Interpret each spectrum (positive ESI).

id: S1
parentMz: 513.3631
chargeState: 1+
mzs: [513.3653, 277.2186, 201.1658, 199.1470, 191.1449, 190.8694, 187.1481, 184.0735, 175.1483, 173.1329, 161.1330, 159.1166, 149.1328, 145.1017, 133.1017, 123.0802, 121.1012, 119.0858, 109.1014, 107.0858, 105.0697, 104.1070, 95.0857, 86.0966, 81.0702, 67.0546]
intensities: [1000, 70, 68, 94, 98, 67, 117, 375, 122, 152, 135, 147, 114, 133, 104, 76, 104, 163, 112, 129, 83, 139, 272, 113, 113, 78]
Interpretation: Fragments with one fitting formula: 173.1329 C13H17+, 161.1330 C12H17+, 159.1166 C12H15+, 149.1328 C11H17+, 145.1017 C11H13+, 133.1017 C10H13+, 121.1012 C9H13+, 119.0858 C9H11+, 109.1014 C8H13+, 107.0858 C8H11+, 105.0697 C8H9+, 104.1070 C5H14NO+, 95.0857 C7H11+, 86.0966 C5H12N+, 81.0702 C6H9+, 67.0546 C5H7+. Often a marker: 104.1070 (choline); isomers are possible. Elutes at 4.4 min.

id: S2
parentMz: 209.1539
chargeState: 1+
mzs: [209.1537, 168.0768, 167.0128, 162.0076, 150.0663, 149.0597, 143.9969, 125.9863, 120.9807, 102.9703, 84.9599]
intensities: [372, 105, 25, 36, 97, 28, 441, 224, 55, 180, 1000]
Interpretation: Best ion formula, uncertain: C13H21O2+. This spectrum alone may not be enough to confirm it. Much of the strong signal is not assigned to this ion. Elutes at 4.5 min.

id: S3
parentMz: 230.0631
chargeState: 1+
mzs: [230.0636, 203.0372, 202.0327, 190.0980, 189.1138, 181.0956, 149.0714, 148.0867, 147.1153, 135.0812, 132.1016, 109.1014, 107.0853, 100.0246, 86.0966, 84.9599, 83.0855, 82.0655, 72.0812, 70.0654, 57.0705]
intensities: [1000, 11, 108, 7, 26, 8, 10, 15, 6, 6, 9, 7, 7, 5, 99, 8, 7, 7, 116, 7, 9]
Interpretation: Best ion formula, uncertain: C13H12NOS+. This spectrum alone may not be enough to confirm it. Elutes at 4.6 min.

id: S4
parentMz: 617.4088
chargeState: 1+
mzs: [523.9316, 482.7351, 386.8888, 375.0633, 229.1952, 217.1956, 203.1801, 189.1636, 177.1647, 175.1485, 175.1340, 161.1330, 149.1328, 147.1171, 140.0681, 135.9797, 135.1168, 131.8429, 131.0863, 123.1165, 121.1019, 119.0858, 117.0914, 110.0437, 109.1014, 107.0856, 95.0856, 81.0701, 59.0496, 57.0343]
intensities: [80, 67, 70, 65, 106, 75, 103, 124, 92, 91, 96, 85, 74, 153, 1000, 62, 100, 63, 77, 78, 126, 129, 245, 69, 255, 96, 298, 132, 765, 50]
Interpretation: Fragments with one fitting formula: 161.1330 C12H17+, 149.1328 C11H17+, 147.1171 C11H15+, 135.1168 C10H15+, 131.0863 C10H11+, 123.1165 C9H15+, 121.1019 C9H13+, 119.0858 C9H11+, 109.1014 C8H13+, 107.0856 C8H11+, 95.0856 C7H11+, 81.0701 C6H9+, 59.0496 C3H7O+, 57.0343 C3H5O+. Elutes at 4.8 min.

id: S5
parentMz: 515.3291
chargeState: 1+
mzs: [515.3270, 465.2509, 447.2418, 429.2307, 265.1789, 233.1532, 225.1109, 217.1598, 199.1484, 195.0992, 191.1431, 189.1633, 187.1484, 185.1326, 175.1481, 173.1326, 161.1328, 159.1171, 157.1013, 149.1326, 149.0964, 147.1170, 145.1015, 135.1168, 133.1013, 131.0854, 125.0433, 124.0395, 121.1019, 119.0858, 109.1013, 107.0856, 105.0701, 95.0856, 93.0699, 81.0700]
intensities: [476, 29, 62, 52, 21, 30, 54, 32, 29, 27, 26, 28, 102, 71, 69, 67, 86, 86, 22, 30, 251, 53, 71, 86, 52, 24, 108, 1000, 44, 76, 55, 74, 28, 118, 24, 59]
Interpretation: Fragments with one fitting formula: 173.1326 C13H17+, 161.1328 C12H17+, 159.1171 C12H15+, 147.1170 C11H15+, 145.1015 C11H13+, 135.1168 C10H15+, 133.1013 C10H13+, 119.0858 C9H11+, 109.1013 C8H13+, 107.0856 C8H11+, 95.0856 C7H11+, 81.0700 C6H9+. Elutes at 4.8 min.

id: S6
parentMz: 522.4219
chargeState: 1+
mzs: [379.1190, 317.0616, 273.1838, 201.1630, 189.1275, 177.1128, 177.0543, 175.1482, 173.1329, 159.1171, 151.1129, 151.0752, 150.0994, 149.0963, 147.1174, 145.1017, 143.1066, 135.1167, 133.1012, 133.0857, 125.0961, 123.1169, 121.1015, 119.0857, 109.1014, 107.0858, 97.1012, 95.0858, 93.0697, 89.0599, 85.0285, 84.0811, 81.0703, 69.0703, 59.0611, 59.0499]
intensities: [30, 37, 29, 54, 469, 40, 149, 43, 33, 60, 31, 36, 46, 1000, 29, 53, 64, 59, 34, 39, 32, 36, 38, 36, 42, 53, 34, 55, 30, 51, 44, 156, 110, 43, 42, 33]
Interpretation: Fragments with one fitting formula: 159.1171 C12H15+, 145.1017 C11H13+, 135.1167 C10H15+, 107.0858 C8H11+, 95.0858 C7H11+, 89.0599 C4H9O2+, 84.0811 C5H10N+, 81.0703 C6H9+. Often a marker: 84.0811 (lysine or pipecolate immonium); isomers are possible. Elutes at 4.9 min.

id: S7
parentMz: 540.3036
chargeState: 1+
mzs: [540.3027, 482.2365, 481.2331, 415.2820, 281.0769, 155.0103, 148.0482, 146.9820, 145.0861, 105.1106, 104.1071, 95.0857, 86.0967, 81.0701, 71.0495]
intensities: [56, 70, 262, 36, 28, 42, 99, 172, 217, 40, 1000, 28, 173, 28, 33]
label: ["C26H48NNaO7P+ precursor", null, "C23H39NaO7P+ (C3H9N lost)", null, null, null, null, "C2H5NaO4P+", "C7H13O3+", null, "C5H14NO+", null, "C5H12N+", null, null]
Interpretation: A weak lead: LPC 18:3, C26H48NO7P, [M+Na]+. Confidence 0.56. Elutes at 4.9 min.

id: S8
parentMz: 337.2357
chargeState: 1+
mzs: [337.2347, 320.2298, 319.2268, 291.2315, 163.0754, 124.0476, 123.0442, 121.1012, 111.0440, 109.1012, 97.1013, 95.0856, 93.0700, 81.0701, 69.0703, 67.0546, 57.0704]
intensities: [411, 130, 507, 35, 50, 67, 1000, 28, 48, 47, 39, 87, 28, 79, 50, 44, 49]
label: ["C20H33O4+ precursor", null, "C20H31O3+ (H2O lost)", null, "C10H11O2+", null, "C7H7O2+", null, "C6H7O2+", "C8H13+", null, "C7H11+", null, "C6H9+", "C5H9+", "C5H7+", "C4H9+"]
Interpretation: C20H33O4+; most likely C20H32O4 as [M+H]+. No structure assigned. Confidence 0.71. Elutes at 5.0 min.

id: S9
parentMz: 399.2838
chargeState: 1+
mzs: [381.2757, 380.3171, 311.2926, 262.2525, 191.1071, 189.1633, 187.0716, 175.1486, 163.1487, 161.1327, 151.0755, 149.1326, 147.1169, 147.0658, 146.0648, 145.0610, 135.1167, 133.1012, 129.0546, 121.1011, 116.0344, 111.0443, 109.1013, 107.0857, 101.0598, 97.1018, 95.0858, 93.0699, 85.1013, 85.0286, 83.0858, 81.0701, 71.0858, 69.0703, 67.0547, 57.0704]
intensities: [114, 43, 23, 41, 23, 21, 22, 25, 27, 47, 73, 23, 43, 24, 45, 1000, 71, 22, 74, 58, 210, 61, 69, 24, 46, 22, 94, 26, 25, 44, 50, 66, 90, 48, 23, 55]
label: ["C21H37N2O4+ (H2O lost)", null, null, "C18H32N+", null, null, null, null, null, "C12H17+", "C9H11O2+", null, "C11H15+", null, null, "C5H9N2O3+", "C10H15+", null, "C6H9O3+", "C9H13+", "C4H6NO3+", "C6H7O2+", "C8H13+", null, "C5H9O2+", null, "C7H11+", null, null, "C4H5O2+", "C6H11+", "C6H9+", "C5H11+", "C5H9+", null, "C4H9+"]
Interpretation: Best ion formula, uncertain: C21H39N2O5+. Another ion of the same compound would help confirm this. Confidence 0.54. Elutes at 5.1 min.

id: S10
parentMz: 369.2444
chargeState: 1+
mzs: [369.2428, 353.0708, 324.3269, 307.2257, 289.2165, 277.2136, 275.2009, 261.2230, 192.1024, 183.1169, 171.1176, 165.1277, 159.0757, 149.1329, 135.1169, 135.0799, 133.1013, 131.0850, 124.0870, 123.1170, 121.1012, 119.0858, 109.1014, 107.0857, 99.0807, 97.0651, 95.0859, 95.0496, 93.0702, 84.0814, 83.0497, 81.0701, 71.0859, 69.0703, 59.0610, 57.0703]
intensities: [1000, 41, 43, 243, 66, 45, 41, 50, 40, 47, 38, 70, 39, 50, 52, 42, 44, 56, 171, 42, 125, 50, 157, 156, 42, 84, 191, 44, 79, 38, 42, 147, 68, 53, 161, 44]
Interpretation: Fragments with one fitting formula: 171.1176 C13H15+, 149.1329 C11H17+, 135.1169 C10H15+, 133.1013 C10H13+, 131.0850 C10H11+, 123.1170 C9H15+, 121.1012 C9H13+, 119.0858 C9H11+, 109.1014 C8H13+, 107.0857 C8H11+, 95.0859 C7H11+, 95.0496 C6H7O+, 93.0702 C7H9+, 84.0814 C5H10N+, 83.0497 C5H7O+, 81.0701 C6H9+, 71.0859 C5H11+, 69.0703 C5H9+, 59.0610 C2H7N2+, 57.0703 C4H9+. Often a marker: 84.0814 (lysine or pipecolate immonium); isomers are possible. Elutes at 5.1 min.

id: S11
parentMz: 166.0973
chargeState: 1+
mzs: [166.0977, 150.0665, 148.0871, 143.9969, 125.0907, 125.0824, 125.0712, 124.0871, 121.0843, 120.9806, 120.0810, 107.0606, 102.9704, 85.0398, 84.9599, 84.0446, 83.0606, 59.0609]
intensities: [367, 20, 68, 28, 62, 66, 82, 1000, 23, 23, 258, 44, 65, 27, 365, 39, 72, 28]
label: ["C8H12N3O+ precursor", null, "C8H10N3+ (H2O lost)", null, null, null, "C6H9N2O+ (C2H3N lost)", "C6H10N3+ (C2H2O lost)", null, null, null, "C6H7N2+ (C2H5NO lost)", null, null, null, null, "C4H7N2+ (C4H5NO lost)", null]
Interpretation: C8H12N3O+; most likely C8H11N3O as [M+H]+. No structure assigned. Confidence 0.75. Elutes at 5.1 min.

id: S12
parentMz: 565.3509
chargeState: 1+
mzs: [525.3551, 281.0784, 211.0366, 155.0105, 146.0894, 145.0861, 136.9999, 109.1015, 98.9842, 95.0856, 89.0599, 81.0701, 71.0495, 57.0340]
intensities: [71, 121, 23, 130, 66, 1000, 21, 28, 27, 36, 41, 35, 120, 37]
label: [null, "C10H18O7P+", null, "C3H8O5P+", null, "C7H13O3+", null, null, null, null, "C4H9O2+", null, "C4H7O+", null]
Interpretation: Best ion formula, uncertain: C28H54O9P+. Elutes at 5.2 min.

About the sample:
Species: Mus musculus
Mass spectrometer: QExactive
Material: feces
Time: 2 weeks
Strain: DBA/2J
Dataset: Mouse Paroxetine administration
